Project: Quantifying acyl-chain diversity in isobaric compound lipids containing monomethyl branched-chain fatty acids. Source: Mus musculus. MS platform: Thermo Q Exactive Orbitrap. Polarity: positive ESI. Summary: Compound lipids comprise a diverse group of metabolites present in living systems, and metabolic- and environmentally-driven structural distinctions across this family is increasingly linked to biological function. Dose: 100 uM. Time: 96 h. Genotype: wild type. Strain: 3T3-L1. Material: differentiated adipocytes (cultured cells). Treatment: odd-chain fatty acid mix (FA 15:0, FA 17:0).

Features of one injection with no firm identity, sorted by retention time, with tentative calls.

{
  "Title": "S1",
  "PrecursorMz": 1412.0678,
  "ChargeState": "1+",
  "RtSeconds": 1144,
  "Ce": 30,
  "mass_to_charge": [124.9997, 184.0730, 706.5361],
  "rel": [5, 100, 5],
  "assignment": ["C2H6O4P+", "C5H15NO4P+", ""]
}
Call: Best ion formula, uncertain: C76H153N2O16P2+. (p = 0.51)

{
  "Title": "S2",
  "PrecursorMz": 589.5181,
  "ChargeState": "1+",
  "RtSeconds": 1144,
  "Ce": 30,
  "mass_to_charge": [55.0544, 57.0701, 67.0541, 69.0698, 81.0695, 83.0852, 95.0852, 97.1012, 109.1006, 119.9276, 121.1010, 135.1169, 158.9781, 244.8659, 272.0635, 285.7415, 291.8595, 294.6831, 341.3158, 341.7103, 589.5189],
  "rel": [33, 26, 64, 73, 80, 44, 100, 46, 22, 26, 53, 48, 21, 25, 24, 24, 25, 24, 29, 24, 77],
  "assignment": ["C4H7+", "C4H9+", "C5H7+", "C5H9+", "C6H9+", "C6H11+", "C7H11+", "C7H13+", "C8H13+", "", "C9H13+", "C10H15+", "", "", "", "", "", "", "", "", "C38H69O4+ (precursor)"]
}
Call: Likely formula C38H70O5 ([M+H-H2O]+, ion C38H69O4+). (p = 0.84)

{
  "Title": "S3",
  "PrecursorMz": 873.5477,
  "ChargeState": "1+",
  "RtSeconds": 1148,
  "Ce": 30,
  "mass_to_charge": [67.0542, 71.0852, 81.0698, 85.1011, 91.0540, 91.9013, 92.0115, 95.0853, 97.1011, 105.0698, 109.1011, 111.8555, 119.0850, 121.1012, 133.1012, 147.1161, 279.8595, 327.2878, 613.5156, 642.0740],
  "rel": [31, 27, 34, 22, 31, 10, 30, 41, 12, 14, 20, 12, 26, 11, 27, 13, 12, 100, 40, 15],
  "assignment": ["C5H7+", "C5H11+", "C6H9+", "C6H13+", "C7H7+", "", "", "C7H11+", "C7H13+", "C8H9+", "C8H13+", "", "C9H11+", "C9H13+", "C10H13+", "C11H15+", "", "C20H39O3+", "C40H69O4+", ""]
}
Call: Likely the lipid PI 37:4 (C46H81O13P, [M+H]+). (p = 0.86)

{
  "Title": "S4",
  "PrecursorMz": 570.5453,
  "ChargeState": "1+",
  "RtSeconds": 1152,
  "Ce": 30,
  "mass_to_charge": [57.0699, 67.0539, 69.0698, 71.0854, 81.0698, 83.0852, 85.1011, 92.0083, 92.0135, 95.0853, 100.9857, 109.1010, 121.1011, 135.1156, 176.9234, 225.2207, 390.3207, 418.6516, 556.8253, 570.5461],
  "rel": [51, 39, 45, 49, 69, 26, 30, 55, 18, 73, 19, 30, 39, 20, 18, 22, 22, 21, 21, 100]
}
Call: By mass alone: 121.1011 C9H13+, 109.1010 C8H13+, 95.0853 C7H11+, 85.1011 C6H13+, 83.0852 C6H11+, 81.0698 C6H9+, 71.0854 C5H11+, 69.0698 C5H9+, 67.0539 C5H7+, 57.0699 C4H9+.

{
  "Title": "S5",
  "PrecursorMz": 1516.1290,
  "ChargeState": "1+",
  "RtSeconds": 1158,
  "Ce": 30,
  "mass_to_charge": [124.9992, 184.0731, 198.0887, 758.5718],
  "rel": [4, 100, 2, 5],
  "assignment": ["C2H6O4P+", "C5H15NO4P+", "", ""]
}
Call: Likely the lipid PC 34:2 (C42H80NO8P, [2M+H]+). Another ion of the same compound would help confirm this. (p = 0.83)

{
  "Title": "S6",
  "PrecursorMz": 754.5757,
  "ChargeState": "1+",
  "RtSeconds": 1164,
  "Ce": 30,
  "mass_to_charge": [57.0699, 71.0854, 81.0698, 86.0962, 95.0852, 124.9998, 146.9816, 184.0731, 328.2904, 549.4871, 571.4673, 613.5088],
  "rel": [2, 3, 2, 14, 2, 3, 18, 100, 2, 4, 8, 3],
  "assignment": ["", "", "", "C5H12N+", "", "", "", "C5H15NO4P+", "", "", "", ""]
}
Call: Best ion formula, uncertain: C43H81NO7P+. (p = 0.66) The spectrum may be mixed.

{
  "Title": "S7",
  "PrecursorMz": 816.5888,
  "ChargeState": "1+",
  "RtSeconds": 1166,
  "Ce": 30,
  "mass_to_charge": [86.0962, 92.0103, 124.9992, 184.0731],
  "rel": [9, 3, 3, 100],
  "assignment": ["C5H12N+", "", "", ""]
}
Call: Best ion formula, uncertain: C46H84NNaO7P+. Likely class: Glycerophospholipids. (p = 0.57)

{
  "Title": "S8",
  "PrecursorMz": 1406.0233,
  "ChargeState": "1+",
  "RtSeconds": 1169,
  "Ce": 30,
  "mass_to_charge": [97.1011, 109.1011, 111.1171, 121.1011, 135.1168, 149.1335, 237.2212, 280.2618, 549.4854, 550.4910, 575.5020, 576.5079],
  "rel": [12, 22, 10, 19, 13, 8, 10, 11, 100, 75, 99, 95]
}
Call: By mass alone: 135.1168 C10H15+, 121.1011 C9H13+, 111.1171 C8H15+, 109.1011 C8H13+, 97.1011 C7H13+.

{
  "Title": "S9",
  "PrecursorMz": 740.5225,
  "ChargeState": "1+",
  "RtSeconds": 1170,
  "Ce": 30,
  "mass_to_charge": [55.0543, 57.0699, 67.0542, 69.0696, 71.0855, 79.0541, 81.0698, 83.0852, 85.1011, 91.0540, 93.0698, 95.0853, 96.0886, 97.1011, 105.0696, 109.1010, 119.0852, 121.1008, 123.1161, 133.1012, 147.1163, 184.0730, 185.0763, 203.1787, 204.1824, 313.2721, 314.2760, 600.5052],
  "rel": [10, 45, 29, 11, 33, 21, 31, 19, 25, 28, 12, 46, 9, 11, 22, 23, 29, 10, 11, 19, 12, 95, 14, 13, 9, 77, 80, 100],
  "assignment": ["C4H7+", "C4H9+", "C5H7+", "C5H9+", "C5H11+", "C6H7+", "C6H9+", "C6H11+", "C6H13+", "C7H7+", "C7H9+", "C7H11+", "", "C7H13+", "C8H9+", "C8H13+", "C9H11+", "C9H13+", "C9H15+", "C10H13+", "C11H15+", "C5H15NO4P+", "", "C15H23+", "", "C19H37O3+", "", ""]
}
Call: The ion is C41H75NO8P+. Likely class: Glycerophospholipids. (p = 0.99)

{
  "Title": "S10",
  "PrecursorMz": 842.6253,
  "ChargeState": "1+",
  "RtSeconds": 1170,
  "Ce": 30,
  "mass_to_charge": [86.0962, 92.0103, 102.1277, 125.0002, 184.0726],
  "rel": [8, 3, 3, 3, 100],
  "assignment": ["C5H12N+", "", "", "", "C5H15NO4P+"]
}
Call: Best ion formula, uncertain: C47H89NO9P+.

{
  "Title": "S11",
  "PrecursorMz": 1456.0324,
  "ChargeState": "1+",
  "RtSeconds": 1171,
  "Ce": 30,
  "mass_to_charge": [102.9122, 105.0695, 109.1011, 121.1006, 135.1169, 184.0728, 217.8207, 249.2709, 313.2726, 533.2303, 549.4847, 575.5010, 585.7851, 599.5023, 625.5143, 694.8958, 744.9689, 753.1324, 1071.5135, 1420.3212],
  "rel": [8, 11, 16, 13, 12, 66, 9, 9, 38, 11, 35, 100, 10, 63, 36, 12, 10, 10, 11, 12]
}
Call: By mass alone: 135.1169 C10H15+, 121.1006 C9H13+, 109.1011 C8H13+, 105.0695 C8H9+.

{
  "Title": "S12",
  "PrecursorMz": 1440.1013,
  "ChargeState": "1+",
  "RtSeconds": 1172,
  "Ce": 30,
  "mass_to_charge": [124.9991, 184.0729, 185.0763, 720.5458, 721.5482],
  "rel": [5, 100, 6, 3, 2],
  "assignment": ["C2H6O4P+", "C5H15NO4P+", "", "", ""]
}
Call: Likely the lipid PC 31:0 (C39H78NO8P, [2M+H]+). Another ion of the same compound would help confirm this. (p = 0.75)

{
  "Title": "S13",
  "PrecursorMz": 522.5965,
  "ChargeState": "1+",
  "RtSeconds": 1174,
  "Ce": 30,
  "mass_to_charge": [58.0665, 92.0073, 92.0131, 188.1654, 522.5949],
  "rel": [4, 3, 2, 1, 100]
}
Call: Best ion formula, uncertain: C36H76N+.

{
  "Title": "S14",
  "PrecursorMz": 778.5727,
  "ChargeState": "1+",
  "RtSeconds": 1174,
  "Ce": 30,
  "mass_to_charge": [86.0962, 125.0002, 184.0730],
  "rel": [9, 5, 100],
  "assignment": ["C5H12N+", "C2H6O4P+", "C5H15NO4P+"]
}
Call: Best ion formula, uncertain: C45H81NO7P+. (p = 0.81)

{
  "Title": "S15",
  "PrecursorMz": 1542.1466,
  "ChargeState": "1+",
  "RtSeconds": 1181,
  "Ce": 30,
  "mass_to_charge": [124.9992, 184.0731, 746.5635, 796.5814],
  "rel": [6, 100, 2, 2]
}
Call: A weak lead: PC 34:1, C42H82NO8P, [2M+Na]+. Another ion of the same compound would help confirm this. (p = 0.57)
